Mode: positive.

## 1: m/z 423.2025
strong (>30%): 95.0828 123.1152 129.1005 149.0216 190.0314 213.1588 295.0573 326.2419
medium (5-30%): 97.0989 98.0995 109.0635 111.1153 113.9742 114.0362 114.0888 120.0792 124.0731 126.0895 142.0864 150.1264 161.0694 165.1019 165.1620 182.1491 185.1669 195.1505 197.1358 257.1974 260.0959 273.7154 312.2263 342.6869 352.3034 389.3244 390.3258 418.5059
By mass alone: 142.0864 C7H12NO2+, 111.1153 C8H15+, 97.0989 C7H13+. Retention 475 s.

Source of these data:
Species: Xenorhabdus
Instrument: impact
Preparation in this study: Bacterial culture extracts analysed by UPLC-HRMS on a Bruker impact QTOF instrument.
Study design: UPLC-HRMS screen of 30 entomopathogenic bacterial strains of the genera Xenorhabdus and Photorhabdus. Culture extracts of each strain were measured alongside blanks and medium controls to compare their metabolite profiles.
Project: Xenorhabdus Photorhabdus GoetheUni
Repository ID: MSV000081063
